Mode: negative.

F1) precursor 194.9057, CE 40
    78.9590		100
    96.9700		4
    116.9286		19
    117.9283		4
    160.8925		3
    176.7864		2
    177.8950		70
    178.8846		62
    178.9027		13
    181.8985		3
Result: Likely inorganic or metal-containing ion. The spectrum may be mixed. Retention 10.4 min.

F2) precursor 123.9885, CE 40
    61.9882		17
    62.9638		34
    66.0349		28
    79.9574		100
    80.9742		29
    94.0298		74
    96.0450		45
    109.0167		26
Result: Likely inorganic or metal-containing ion. A better scan would help confirm this. The spectrum may be mixed. Retention 10.4 min.

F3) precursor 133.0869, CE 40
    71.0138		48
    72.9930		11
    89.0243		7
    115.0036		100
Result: Tentative composition C6H13O3-. Some main peaks are unassigned, so the spectrum may be mixed. The spectrum may be mixed. Retention 10.4 min.

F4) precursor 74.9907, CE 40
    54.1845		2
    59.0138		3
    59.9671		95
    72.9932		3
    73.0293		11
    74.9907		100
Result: C2H3OS-; most likely C2H4OS as [M-H]-. No structure assigned. The spectrum may be mixed. Retention 10.4 min.
Candidates for C2H4OS [M-H]-, with the chance of each: Thioacetic acid, CC(=O)S 0.43 | other 0.57

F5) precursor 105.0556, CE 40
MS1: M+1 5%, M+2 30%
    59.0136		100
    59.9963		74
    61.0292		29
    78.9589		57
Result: [M-H]- of C4H10O3; a weak lead is Diethylene glycol, OCCOCCO or something close to it. Retention 10.4 min.

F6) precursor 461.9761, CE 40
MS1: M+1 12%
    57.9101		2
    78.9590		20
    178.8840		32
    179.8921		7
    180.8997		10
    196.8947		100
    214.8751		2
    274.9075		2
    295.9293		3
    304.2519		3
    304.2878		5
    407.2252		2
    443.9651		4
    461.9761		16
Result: Likely inorganic or metal-containing ion. Retention 10.5 min.

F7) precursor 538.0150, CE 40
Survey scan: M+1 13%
    78.9589		100 "O3P-"
    84.0704		7
    96.9694		12 "H2O4P-"
    156.9462		95 "CH3O5P2-"
    174.9568		98 "CH5O6P2-"
    219.9571		7
    228.0480		27 "C4H10N3O8-"
    241.7785		8
    304.2903		12
    335.8938		7
    362.0506		68 "C10H13N5O8P-"
    385.2867		8
    502.9150		8
Result: Tentative composition C11H19N5O14P3-. Retention 10.5 min.

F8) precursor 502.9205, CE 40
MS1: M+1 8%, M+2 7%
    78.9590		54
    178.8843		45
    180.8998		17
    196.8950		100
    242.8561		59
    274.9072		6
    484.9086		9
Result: Likely inorganic or metal-containing ion. Retention 10.5 min.

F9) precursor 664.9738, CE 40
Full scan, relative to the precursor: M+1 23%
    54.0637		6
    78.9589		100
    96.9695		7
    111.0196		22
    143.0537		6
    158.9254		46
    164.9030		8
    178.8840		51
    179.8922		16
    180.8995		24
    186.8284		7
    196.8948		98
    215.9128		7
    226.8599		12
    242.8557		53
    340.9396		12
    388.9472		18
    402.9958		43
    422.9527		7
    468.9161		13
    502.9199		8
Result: Likely inorganic or metal-containing ion. Retention 10.4 min.

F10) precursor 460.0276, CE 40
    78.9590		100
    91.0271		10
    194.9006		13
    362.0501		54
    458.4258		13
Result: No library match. Candidate ion formulas, none certain: C17H20BrClN3O5- (score 0.12, explains 74%). Precursor loses H3PO4 to 362.0501. Retention 10.5 min.

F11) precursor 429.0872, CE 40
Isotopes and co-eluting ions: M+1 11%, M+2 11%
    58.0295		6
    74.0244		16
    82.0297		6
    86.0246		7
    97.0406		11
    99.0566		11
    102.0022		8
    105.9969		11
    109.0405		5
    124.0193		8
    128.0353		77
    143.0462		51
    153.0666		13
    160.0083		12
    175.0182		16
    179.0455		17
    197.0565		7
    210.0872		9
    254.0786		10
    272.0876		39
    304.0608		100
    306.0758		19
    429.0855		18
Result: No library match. Candidate ion formulas, none certain: C19H17N4O6S- (score 0.63, explains 92%). The first would be C19H18N4O6S as [M-H]-. Under C19H17N4O6S-: peaks explained: 254.0786 C10H12N3O5-, 197.0565 C8H9N2O4-, 179.0455 C8H7N2O3-, 160.0083 C5H6NO3S-, 153.0666 C7H9N2O2-, 143.0462 C5H7N2O3-, 128.0353 C5H6NO3-, 109.0405 C5H5N2O-, 105.9969 C2H4NO2S-, 102.0022 C3H4NOS-, 99.0566 C4H7N2O-, 97.0406 C4H5N2O-, 86.0246 C3H4NO2-, 82.0297 C4H4NO-, 74.0244 C2H4NO2-, 58.0295 C2H4NO-. Retention 10.5 min.

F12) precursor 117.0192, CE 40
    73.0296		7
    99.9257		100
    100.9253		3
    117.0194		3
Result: The ion is C4H5O4-. The spectrum may be mixed. Retention 10.4 min.

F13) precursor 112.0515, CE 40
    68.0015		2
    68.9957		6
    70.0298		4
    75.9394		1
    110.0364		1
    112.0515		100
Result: The ion is C4H6N3O-. Retention 10.5 min.

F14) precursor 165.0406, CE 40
    74.9908		7
    75.0088		11 "C2H3O3- loss of C3H6O3"
    78.9587		2
    79.9572		27
    91.0216		4
    93.0011		3
    93.0339		2
    121.0294		53
    149.0094		100 "C4H5O6- loss of CH4"
    150.0317		3
    165.0403		31 "precursor"
Result: Tentative composition C5H9O6-. This ion alone may not settle the call. The spectrum may be mixed. Retention 10.4 min.

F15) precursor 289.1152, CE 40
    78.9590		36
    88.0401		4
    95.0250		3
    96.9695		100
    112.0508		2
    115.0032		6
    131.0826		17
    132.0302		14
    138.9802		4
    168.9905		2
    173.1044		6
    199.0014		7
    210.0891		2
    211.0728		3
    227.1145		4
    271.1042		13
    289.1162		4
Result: Likely Argininosuccinic acid, N=C(NCCCC(N)C(=O)O)NC(CC(=O)O)C(=O)O (C10H18N4O6, [M-H]-). Some main peaks are unassigned, so the spectrum may be mixed. The spectrum may be mixed. Retention 10.4 min.

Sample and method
Instrument: Thermo Q Exactive HF-X Orbitrap
Run type: pooled QC
Method: data-dependent MS/MS, negative mode
Sample: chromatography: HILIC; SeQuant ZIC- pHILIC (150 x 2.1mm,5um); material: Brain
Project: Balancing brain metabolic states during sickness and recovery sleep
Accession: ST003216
